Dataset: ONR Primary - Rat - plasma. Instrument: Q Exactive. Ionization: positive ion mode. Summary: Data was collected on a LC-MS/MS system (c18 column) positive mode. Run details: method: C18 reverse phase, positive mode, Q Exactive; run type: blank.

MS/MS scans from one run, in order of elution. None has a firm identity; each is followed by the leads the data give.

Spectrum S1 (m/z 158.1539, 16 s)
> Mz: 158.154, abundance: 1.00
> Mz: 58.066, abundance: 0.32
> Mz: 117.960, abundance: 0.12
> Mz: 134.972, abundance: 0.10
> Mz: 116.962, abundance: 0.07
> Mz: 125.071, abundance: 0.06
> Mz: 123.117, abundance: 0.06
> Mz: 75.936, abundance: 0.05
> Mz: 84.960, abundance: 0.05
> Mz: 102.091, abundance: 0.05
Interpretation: C9H20NO+; most likely C9H19NO as [M+H]+. No structure assigned.

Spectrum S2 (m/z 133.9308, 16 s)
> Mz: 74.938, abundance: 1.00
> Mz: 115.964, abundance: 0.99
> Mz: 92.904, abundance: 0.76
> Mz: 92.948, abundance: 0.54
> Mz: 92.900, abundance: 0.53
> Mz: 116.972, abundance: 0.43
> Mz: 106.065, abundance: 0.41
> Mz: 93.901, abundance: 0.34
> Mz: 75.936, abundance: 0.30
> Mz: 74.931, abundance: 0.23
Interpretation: Reads as inorganic or metal-containing ion. (p = 0.80)

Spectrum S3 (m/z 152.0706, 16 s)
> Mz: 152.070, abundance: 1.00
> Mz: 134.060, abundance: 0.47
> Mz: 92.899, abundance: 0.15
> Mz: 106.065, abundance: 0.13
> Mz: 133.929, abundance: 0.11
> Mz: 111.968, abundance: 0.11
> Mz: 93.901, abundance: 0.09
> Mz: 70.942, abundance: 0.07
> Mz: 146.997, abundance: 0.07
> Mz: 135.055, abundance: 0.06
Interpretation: C8H10NO2+; most likely C8H9NO2 as [M+H]+. No structure assigned.

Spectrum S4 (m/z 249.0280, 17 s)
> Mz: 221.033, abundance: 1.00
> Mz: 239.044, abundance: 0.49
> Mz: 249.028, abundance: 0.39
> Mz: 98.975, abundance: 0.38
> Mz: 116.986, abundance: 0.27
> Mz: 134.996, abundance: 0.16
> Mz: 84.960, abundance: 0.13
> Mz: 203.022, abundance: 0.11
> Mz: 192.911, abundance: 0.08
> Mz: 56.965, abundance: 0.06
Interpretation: Likely calcium adduct ion: CaC7H13O7+. (p = 0.95)

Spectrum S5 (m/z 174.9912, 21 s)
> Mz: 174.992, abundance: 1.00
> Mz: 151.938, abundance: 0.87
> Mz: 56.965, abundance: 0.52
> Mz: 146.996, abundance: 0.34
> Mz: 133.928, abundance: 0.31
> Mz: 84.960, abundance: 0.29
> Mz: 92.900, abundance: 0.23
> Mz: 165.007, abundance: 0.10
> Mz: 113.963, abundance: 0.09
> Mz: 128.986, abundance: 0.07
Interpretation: Reads as inorganic or metal-containing ion. (p = 0.80)

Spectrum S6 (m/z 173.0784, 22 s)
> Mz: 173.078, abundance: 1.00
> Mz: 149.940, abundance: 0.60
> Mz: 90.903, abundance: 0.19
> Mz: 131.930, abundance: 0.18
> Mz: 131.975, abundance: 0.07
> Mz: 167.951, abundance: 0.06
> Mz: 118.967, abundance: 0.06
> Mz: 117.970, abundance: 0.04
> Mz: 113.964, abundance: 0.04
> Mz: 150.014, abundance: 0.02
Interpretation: Reads as inorganic or metal-containing ion. (p = 0.80)

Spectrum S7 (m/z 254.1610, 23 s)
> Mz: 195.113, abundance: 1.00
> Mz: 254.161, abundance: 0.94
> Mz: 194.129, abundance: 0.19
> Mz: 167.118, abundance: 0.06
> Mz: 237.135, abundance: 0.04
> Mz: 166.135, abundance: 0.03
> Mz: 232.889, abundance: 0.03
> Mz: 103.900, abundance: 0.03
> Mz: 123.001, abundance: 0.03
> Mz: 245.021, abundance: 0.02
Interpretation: Tentatively Verpacamide A, NC(N)=NCCCC1NC(=O)C2CCCN2C1=O or a related isomer (C11H19N5O2, [M+H]+). (p = 0.60).
Structure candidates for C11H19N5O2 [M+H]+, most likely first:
60% Verpacamide A, NC(N)=NCCCC1NC(=O)C2CCCN2C1=O
40% not listed
Peak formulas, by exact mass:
167.118 C9H15N2O+ (loss of C2H5N3O)
194.129 C10H16N3O+ (loss of CH4N2O)
195.113 C10H15N2O2+ (loss of CH5N3)
254.161 precursor

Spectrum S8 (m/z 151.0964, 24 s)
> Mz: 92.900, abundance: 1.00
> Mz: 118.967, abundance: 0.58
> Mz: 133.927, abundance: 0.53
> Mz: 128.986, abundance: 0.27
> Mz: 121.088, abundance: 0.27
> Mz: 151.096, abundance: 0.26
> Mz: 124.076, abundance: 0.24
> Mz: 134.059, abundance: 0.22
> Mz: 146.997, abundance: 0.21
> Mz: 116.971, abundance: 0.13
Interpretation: Best ion formula, uncertain: C6H15O4+.

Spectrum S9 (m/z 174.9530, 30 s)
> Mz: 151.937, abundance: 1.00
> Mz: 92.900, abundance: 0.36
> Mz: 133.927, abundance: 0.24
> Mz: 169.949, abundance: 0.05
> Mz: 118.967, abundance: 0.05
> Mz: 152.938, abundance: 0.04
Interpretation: Reads as inorganic or metal-containing ion. (p = 0.80)

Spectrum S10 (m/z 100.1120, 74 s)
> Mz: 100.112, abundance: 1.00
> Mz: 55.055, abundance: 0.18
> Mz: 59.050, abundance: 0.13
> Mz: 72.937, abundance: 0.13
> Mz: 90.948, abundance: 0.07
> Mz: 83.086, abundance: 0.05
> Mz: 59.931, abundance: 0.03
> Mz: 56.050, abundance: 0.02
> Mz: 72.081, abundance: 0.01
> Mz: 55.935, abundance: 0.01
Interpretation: Ion formula C6H14N+; adduct and structure open.

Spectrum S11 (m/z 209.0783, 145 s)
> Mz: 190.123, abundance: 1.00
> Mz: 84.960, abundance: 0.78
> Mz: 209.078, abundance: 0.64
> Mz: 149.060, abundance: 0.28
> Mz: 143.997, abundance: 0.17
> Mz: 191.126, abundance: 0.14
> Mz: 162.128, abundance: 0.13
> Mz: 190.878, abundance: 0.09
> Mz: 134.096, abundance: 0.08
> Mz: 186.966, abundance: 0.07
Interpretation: No confident match or formula.

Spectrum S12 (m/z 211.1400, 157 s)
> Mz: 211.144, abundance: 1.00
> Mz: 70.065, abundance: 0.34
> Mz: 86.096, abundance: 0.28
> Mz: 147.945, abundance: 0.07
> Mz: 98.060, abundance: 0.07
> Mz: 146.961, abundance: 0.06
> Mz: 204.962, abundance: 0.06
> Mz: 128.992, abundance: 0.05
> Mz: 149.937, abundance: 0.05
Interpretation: Candidate ion formulas, none certain: C6H19N4O4+ 0.36.

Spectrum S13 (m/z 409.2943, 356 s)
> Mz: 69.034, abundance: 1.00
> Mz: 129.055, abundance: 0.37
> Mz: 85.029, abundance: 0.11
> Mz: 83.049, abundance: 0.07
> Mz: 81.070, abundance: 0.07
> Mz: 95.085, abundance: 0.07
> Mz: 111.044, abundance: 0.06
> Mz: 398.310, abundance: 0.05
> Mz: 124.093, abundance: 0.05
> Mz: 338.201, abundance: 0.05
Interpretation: Candidate ion formulas, none certain: C24H41O5+ 0.87. Top candidate: [M+H]+ of C24H40O5. If C24H41O5+: peaks explained: 129.055 C6H9O3+, 111.044 C6H7O2+, 95.085 C7H11+, 85.029 C4H5O2+, 83.049 C5H7O+, 81.070 C6H9+, 69.034 C4H5O+.

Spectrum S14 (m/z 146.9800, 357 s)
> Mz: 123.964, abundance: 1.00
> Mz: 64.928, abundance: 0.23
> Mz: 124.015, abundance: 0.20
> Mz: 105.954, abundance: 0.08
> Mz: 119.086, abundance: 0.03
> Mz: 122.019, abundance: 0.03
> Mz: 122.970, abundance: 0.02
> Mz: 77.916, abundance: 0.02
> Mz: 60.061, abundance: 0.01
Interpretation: Reads as inorganic or metal-containing ion. This scan alone may not settle the call. (p = 0.76)

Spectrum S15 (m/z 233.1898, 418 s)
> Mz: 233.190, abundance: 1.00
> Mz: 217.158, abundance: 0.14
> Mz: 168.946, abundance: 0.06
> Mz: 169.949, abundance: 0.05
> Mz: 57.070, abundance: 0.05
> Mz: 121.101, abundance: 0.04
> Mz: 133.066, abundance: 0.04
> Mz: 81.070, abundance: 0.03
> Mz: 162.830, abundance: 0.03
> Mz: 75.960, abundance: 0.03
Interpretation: Best ion formula, uncertain: C16H25O+. (p = 0.89).
Peak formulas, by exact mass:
57.070 C4H9+
81.070 C6H9+
121.101 C9H13+
133.066 C9H9O+
217.158 C15H21O+ (loss of CH4)
233.190 precursor

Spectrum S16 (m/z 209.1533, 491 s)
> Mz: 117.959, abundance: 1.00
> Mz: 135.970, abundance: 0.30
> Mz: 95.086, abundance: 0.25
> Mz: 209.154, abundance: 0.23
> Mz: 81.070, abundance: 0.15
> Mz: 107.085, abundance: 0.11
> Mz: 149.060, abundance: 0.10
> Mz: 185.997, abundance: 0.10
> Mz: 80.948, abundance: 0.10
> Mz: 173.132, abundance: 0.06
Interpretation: Best ion formula, uncertain: C13H21O2+. Some main peaks are unassigned, so the spectrum may be mixed.

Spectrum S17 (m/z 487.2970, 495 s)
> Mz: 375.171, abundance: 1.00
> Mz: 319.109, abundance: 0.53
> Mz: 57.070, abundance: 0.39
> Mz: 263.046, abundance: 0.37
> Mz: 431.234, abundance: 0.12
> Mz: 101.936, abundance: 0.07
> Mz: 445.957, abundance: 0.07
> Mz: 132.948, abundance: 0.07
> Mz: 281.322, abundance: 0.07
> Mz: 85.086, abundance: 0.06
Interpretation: [M+H]+ of C29H43O4P; best candidate, uncertain: CC(C)(C)c1cc2c(c(C(C)(C)C)c1)OP(=O)(O)Oc1c(cc(C(C)(C)C)cc1C(C)(C)C)C2. (p = 0.52).
Structure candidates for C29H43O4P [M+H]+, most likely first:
52% CC(C)(C)c1cc2c(c(C(C)(C)C)c1)OP(=O)(O)Oc1c(cc(C(C)(C)C)cc1C(C)(C)C)C2
4% CC(C)(C)c1ccc2c(C(C)(C)C)c1Cc1c(C(C)(C)C)ccc(c1C(C)(C)C)OP(=O)(O)O2
4% COP1(=O)Oc2c(cc(C(C)(C)C)cc2C(C)(C)C)-c2cc(C(C)(C)C)cc(C(C)(C)C)c2O1
4% CC(C)(C)c1cc2c(c(C(C)(C)C)c1)Cc1c(cc(C(C)(C)C)cc1C(C)(C)C)OP(=O)(O)O2
36% not listed
Peak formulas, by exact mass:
57.070 C4H9+
263.046 C13H12O4P+
319.109 C17H20O4P+
375.171 C21H28O4P+
431.234 C25H36O4P+ (loss of C4H8)

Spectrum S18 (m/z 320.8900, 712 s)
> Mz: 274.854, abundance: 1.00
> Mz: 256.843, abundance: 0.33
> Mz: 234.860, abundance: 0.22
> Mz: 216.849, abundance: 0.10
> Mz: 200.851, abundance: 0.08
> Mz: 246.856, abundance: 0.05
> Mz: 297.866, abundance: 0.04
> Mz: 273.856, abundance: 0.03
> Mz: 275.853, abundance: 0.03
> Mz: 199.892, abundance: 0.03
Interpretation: Reads as inorganic or metal-containing ion. (p = 0.80)

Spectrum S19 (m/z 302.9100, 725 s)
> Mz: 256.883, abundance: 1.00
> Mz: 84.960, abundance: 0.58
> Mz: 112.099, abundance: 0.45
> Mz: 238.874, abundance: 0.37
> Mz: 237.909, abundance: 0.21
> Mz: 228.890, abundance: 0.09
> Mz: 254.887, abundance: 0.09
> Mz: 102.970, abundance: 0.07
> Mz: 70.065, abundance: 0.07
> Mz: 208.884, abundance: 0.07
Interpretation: Reads as inorganic or metal-containing ion. (p = 0.80)
